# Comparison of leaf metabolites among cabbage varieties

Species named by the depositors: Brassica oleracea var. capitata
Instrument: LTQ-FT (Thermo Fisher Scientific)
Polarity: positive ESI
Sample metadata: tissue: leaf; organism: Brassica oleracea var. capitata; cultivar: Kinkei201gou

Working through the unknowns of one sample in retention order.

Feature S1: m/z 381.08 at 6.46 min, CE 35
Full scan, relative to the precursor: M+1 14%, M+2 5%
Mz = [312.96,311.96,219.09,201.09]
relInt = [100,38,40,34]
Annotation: Likely inorganic or metal-containing ion. A better scan would help confirm this. (p = 0.78)

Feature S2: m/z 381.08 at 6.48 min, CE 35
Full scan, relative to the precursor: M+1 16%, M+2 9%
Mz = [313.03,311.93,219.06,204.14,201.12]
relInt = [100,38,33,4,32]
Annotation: Likely inorganic or metal-containing ion. A better scan would help confirm this. (p = 0.78)

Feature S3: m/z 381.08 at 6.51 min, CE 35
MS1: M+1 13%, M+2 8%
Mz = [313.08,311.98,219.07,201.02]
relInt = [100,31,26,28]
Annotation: Likely inorganic or metal-containing ion. A better scan would help confirm this. (p = 0.78)

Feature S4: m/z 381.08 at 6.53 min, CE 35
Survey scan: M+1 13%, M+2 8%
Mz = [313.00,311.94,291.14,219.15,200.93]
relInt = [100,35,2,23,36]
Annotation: Likely inorganic or metal-containing ion. A better scan would help confirm this. (p = 0.78)

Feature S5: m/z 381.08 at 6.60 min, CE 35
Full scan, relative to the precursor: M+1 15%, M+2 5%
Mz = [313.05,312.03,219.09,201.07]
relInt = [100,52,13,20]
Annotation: Likely inorganic or metal-containing ion. A better scan would help confirm this. (p = 0.78)

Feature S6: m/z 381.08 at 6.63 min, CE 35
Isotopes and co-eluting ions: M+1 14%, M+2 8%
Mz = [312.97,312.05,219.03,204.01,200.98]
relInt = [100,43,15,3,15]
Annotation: Likely inorganic or metal-containing ion. A better scan would help confirm this. (p = 0.78)

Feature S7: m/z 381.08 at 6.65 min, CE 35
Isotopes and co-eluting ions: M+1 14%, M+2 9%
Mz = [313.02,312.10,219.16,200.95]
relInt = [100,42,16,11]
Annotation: Likely inorganic or metal-containing ion. A better scan would help confirm this. (p = 0.78)

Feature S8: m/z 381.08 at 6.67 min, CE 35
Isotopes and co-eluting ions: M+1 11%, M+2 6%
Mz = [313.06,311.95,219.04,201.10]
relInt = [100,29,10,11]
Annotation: Likely inorganic or metal-containing ion. A better scan would help confirm this. (p = 0.78)

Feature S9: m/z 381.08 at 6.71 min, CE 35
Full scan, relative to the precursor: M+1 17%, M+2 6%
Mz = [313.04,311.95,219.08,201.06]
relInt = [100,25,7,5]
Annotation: Likely inorganic or metal-containing ion. A better scan would help confirm this. (p = 0.78)

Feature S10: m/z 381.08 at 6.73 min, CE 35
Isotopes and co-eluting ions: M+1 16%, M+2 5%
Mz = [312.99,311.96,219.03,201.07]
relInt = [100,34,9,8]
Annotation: Likely inorganic or metal-containing ion. A better scan would help confirm this. (p = 0.78)

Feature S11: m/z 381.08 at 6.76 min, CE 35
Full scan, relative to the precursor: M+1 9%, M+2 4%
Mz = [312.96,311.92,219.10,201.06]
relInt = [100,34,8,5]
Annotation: Likely inorganic or metal-containing ion. A better scan would help confirm this. (p = 0.78)

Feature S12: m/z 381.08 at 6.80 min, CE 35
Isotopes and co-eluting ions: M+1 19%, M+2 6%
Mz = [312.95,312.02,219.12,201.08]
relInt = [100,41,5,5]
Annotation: Likely inorganic or metal-containing ion. A better scan would help confirm this. (p = 0.78)

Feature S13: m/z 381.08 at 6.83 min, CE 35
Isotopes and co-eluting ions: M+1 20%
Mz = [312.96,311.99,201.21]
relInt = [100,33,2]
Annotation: Likely inorganic or metal-containing ion. A better scan would help confirm this. (p = 0.78)

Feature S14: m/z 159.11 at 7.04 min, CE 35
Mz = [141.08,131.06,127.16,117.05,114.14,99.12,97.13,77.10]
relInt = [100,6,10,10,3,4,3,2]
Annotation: Likely formula C7H14N2O2 ([M+H]+, ion C7H15N2O2+). A better scan would help confirm this. (p = 0.87)

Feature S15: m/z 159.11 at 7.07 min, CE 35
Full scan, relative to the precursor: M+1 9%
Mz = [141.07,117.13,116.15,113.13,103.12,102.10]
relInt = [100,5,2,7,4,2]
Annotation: Composition C7H15N2O2+; not identified further. A better scan would help confirm this.

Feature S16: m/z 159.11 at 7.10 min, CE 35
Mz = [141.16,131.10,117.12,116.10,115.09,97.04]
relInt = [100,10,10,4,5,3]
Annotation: Composition C7H15N2O2+; not identified further. A better scan would help confirm this.

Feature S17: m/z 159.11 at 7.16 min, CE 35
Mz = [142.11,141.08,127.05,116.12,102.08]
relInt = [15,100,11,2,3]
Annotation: Composition C7H15N2O2+; not identified further. A better scan would help confirm this.

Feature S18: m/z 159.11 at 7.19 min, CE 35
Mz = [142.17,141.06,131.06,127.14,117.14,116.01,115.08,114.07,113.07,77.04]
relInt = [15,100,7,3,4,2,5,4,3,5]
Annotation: Composition C7H15N2O2+; not identified further. A better scan would help confirm this.

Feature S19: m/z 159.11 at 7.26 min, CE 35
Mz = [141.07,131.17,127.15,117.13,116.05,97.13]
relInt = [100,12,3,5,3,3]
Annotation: Composition C7H15N2O2+; not identified further. A better scan would help confirm this.

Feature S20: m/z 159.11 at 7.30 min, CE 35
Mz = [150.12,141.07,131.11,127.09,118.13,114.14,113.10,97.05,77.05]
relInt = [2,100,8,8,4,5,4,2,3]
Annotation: Composition C7H15N2O2+; not identified further. A better scan would help confirm this.

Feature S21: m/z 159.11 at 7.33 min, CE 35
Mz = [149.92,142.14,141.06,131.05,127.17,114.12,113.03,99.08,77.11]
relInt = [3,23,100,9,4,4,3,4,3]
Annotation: Composition C7H15N2O2+; not identified further. A better scan would help confirm this.

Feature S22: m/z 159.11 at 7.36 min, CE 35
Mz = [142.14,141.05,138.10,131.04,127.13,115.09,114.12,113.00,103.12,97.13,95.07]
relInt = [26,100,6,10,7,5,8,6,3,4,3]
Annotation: Composition C7H15N2O2+; not identified further. A better scan would help confirm this.

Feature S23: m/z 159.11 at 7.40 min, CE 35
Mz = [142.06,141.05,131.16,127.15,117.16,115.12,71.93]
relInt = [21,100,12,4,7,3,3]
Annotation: Composition C7H15N2O2+; not identified further. A better scan would help confirm this.

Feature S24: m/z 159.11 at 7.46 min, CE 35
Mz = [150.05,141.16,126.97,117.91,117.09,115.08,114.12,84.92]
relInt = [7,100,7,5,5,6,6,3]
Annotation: Composition C7H15N2O2+; not identified further. A better scan would help confirm this. The spectrum may be mixed.

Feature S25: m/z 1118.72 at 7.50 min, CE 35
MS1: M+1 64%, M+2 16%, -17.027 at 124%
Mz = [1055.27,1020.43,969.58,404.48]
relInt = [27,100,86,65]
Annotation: Tentative composition C60H96N9O11+. This ion alone may not settle the call.

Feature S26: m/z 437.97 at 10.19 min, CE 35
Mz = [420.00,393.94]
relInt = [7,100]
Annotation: Likely inorganic or metal-containing ion. (p = 0.65)

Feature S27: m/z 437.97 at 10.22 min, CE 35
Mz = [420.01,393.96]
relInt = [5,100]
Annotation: Likely inorganic or metal-containing ion. (p = 0.65)

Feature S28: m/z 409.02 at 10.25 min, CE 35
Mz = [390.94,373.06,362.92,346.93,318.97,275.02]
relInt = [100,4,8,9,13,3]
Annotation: Likely inorganic or metal-containing ion. (p = 0.80)

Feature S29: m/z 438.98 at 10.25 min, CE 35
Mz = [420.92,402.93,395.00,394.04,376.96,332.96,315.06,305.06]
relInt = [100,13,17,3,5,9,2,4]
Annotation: Likely inorganic or metal-containing ion. A better scan would help confirm this. (p = 0.78)
